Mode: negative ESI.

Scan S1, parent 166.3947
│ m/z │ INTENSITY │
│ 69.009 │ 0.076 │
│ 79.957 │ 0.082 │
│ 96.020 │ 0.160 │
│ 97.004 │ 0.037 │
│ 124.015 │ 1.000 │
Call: Unassigned. The spectrum may be mixed. It comes off at 7.7 min. Collision energy 40.

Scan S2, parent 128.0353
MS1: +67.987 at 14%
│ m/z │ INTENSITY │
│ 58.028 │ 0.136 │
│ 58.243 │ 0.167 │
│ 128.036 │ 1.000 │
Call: Tentative composition C5H6NO3-. May be an in-source fragment. It comes off at 7.7 min. Collision energy 40.

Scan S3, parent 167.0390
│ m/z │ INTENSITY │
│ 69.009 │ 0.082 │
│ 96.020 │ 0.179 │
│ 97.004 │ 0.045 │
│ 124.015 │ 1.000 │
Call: No annotation. The spectrum may be mixed. It comes off at 7.7 min. Collision energy 40.

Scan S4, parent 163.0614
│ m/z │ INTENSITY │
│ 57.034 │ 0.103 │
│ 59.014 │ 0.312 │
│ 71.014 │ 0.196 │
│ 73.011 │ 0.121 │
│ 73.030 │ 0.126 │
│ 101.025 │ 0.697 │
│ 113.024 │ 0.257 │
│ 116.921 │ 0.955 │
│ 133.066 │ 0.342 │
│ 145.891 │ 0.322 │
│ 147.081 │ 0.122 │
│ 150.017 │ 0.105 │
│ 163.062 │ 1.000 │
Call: Ion formula C6H11O5-; adduct and structure open. Another ion of the same compound would help confirm this. The spectrum may be mixed. It comes off at 7.7 min. Collision energy 40.

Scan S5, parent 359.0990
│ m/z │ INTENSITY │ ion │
│ 57.034 │ 0.193 │ C3H5O- │
│ 59.014 │ 0.369 │ C2H3O2- │
│ 71.014 │ 0.271 │ C3H3O2- │
│ 75.009 │ 0.162 │ C2H3O3- │
│ 85.029 │ 0.439 │ C4H5O2- │
│ 87.009 │ 0.696 │ C3H3O3- │
│ 89.024 │ 0.149 │ C3H5O3- │
│ 99.009 │ 0.298 │ C4H3O3- │
│ 113.024 │ 0.681 │ C5H5O3- │
│ 124.015 │ 0.269 │  │
│ 129.020 │ 0.285 │ C5H5O4- │
│ 150.032 │ 0.886 │ C8H6O3-• │
│ 165.056 │ 0.406 │ C9H9O3- │
│ 167.021 │ 1.000 │  │
│ 168.024 │ 0.146 │  │
│ 169.026 │ 0.189 │  │
│ 191.020 │ 0.191 │ C6H7O7- │
│ 359.096 │ 0.206 │ C15H19O10- precursor │
Call: Tentative composition C15H19O10-. Confidence 0.51. The spectrum may be mixed. It comes off at 7.7 min. Collision energy 40.

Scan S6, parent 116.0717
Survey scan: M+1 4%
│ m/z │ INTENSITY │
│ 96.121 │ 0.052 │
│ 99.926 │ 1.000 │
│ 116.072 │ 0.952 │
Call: Ion formula C5H10NO2-; adduct and structure open. May be an in-source fragment. It comes off at 7.7 min. Collision energy 40.

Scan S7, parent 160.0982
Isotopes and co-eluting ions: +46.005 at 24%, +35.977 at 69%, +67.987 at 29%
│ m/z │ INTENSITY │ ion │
│ 59.014 │ 1.000 │ C2H3O2- │
│ 81.094 │ 0.053 │  │
│ 113.926 │ 0.226 │  │
│ 142.891 │ 0.081 │  │
│ 160.098 │ 0.185 │ C7H14NO3- precursor │
Call: Ion C7H14NO3-, likely [M-H]- of C7H15NO3; structure open. Confidence 0.82. It comes off at 7.7 min. Collision energy 40.

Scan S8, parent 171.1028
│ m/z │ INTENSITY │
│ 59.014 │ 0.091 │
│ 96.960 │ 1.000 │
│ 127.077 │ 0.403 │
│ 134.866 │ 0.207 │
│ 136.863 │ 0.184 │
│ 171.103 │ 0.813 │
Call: Tentative composition C9H15O3-. The spectrum may be mixed. It comes off at 7.7 min. Collision energy 40.

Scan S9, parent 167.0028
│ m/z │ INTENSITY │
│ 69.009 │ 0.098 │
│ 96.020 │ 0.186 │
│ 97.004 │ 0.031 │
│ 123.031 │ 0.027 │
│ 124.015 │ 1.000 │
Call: Unassigned. The spectrum may be mixed. It comes off at 7.7 min. Collision energy 40.

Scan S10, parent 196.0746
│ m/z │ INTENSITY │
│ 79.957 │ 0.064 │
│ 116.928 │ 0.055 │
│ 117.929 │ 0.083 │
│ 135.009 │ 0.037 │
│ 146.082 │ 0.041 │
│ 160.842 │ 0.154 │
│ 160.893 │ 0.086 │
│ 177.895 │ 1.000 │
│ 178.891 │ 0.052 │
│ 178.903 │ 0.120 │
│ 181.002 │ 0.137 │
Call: Ion formula C7H15ClNO3-; adduct and structure open. Another ion of the same compound would help confirm this. The spectrum may be mixed. It comes off at 7.7 min. Collision energy 40.

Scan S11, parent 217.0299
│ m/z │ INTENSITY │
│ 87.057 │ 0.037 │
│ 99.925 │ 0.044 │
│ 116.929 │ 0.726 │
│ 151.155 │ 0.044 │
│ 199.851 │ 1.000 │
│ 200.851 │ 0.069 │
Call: Likely inorganic or metal-containing ion. Confidence 0.80. It comes off at 7.7 min. Collision energy 40.

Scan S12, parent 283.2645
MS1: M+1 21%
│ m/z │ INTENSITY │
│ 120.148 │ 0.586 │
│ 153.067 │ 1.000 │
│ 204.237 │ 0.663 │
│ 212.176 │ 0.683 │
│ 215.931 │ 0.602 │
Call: Tentative composition C18H35O2-. Some main peaks are unassigned, so the spectrum may be mixed. It comes off at 7.7 min. Collision energy 40.

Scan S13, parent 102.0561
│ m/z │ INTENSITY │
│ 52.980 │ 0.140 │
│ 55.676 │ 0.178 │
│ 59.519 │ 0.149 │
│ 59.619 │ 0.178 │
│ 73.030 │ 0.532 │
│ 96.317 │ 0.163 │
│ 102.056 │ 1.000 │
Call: Ion formula C4H8NO2-; adduct and structure open. A better scan would help confirm this. It comes off at 7.7 min. Collision energy 40.

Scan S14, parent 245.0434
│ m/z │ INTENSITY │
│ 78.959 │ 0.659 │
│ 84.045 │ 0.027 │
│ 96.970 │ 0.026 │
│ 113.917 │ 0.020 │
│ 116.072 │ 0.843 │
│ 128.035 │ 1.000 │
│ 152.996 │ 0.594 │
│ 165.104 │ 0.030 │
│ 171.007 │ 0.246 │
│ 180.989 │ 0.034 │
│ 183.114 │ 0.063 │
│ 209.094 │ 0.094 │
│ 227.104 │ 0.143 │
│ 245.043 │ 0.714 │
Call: Ion formula C6H14O8P-; adduct and structure open. The spectrum may be mixed. It comes off at 7.7 min. Collision energy 40.

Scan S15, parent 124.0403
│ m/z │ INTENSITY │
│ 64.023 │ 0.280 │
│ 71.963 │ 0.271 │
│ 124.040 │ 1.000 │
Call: Tentative composition C6H6NO2-. A better scan would help confirm this. The spectrum may be mixed. It comes off at 7.7 min. Collision energy 40.

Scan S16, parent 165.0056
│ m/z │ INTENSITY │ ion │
│ 59.014 │ 0.039 │  │
│ 74.991 │ 0.026 │  │
│ 75.009 │ 0.203 │  │
│ 121.030 │ 0.247 │  │
│ 122.000 │ 1.000 │ C4N3O2- loss of HNCO │
│ 129.019 │ 0.030 │  │
│ 147.030 │ 0.030 │  │
│ 149.010 │ 0.257 │  │
│ 165.006 │ 0.439 │ C5HN4O3- precursor │
Call: Ion C5HN4O3-, likely [M-H]- of C5H2N4O3; structure open. Confidence 0.85. The spectrum may be mixed. It comes off at 7.8 min. Collision energy 40.
Candidates for C5H2N4O3 [M-H]-, with the chance of each: 36% 2,6-dihydroxy-7,9-dihydro-8H-purin-8-one, O=C1N=c2nc(O)nc(O)c2=N1 | 3% O=C1N=C(O)C2=[N+]([O-])C=NC2=N1 (in silico) | 61% not listed

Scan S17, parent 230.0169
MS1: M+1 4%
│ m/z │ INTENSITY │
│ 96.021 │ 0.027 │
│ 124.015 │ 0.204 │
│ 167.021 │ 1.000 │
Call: Tentative composition C5H4N5O6-. It comes off at 7.8 min. Collision energy 40.

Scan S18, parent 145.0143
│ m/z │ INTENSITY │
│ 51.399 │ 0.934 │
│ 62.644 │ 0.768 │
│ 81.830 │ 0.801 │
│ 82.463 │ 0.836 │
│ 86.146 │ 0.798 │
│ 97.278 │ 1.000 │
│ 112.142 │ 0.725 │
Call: Ion formula C5H5O5-; adduct and structure open. Another ion of the same compound would help confirm this. Some main peaks are unassigned, so the spectrum may be mixed. The spectrum may be mixed. It comes off at 7.8 min. Collision energy 40.

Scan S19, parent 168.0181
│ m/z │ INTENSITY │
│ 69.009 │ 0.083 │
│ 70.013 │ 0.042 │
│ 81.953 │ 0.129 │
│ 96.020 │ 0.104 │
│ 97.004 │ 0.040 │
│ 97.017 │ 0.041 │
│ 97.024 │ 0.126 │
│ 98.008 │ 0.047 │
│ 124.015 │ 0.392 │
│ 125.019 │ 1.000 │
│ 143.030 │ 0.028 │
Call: No confident match or formula. The spectrum may be mixed. It comes off at 7.8 min. Collision energy 40.

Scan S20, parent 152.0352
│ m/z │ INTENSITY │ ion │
│ 53.905 │ 0.046 │  │
│ 59.014 │ 0.477 │ C2H3O2- loss of C5H3NO │
│ 122.037 │ 0.374 │  │
│ 137.020 │ 0.046 │  │
│ 152.035 │ 1.000 │ C7H6NO3- precursor │
Call: Ion C7H6NO3-, likely [M-H]- of C7H7NO3; structure open. Confidence 0.86. It comes off at 7.8 min. Collision energy 40.
Candidates for C7H7NO3 [M-H]-, with the chance of each: 32% 4-nitro-m-cresol, Cc1cc(O)ccc1[N+](=O)[O-] | 68% not listed

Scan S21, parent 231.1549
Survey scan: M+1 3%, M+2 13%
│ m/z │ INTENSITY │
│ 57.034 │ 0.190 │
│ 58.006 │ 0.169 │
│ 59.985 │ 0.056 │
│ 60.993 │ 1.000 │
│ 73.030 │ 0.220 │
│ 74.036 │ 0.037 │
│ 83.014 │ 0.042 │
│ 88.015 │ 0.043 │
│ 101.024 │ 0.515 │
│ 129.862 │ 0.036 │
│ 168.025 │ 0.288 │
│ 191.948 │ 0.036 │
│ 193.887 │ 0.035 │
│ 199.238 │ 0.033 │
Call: Unknown. It comes off at 7.8 min. Collision energy 40.

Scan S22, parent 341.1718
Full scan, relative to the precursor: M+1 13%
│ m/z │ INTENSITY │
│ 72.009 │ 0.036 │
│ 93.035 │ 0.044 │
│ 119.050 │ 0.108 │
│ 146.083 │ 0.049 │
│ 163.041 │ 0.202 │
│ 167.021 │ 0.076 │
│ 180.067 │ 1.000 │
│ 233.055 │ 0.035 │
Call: Tentative formulas, best first: C16H25N2O6- (score 0.81, explains 68%). Top candidate: [M-H]- of C16H26N2O6. Under C16H25N2O6-: fragment formulas: 180.067 C9H10NO3-, 163.041 C9H7O3-, 146.083 C6H12NO3-, 119.050 C8H7O-, 93.035 C6H5O-. It comes off at 7.8 min. Collision energy 40.

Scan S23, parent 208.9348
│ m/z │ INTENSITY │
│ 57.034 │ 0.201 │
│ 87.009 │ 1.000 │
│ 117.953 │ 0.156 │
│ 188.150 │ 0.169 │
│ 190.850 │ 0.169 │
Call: No confident match or formula. It comes off at 7.8 min. Collision energy 40.

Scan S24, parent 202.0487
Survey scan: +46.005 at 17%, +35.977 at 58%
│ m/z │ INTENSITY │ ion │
│ 72.009 │ 0.139 │ C2H2NO2- │
│ 90.125 │ 0.040 │  │
│ 99.926 │ 0.057 │  │
│ 106.042 │ 0.388 │ C7H6O-• │
│ 107.050 │ 0.684 │ C7H7O- from *Cc1ccc(O)cc1 │
│ 115.920 │ 0.065 │  │
│ 116.929 │ 0.125 │  │
│ 155.194 │ 0.041 │  │
│ 164.837 │ 0.129 │  │
│ 202.049 │ 1.000 │ C9H9NNaO3- precursor │
Call: [M+Na-2H]- of C9H11NO3, probably Tyrosine, NC(Cc1ccc(O)cc1)C(=O)O. Likely class: Carboxylic acids and derivatives. Another ion of the same compound would help confirm this. Confidence 0.84. It comes off at 7.8 min. Collision energy 40.

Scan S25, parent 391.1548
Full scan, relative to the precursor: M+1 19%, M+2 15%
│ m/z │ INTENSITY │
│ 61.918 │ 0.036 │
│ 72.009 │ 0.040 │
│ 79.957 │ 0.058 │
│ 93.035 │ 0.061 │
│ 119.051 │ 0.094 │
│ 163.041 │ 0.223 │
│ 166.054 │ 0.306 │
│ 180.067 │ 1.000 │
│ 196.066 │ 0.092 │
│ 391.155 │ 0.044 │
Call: Tentative formulas, best first: C16H27N2O7S- (score 0.68, explains 86%). Top candidate: [M-H]- of C16H28N2O7S. Under C16H27N2O7S-: main product ions: 196.066 C6H14NO4S-, 180.067 C9H10NO3-, 166.054 C5H12NO3S-, 163.041 C9H7O3-, 119.051 C8H7O-, 93.035 C6H5O-, 72.009 C2H2NO2-. It comes off at 7.8 min. Collision energy 40.

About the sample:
MS platform: Thermo Q Exactive HF-X Orbitrap
Preparation in this study: Serum extracted with 10 volumes ice-cold 80% methanol with 13C6-hippuric acid internal standard; HILIC (SeQuant ZIC-pHILIC) LC-MS on Q Exactive HF-X, full MS with polarity switching; pooled QC with data-dependent MS/MS.
Study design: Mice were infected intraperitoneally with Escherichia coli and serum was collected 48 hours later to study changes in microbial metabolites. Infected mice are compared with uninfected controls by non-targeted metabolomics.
Method: negative ion data-dependent MS/MS
Run type: pooled QC
Sample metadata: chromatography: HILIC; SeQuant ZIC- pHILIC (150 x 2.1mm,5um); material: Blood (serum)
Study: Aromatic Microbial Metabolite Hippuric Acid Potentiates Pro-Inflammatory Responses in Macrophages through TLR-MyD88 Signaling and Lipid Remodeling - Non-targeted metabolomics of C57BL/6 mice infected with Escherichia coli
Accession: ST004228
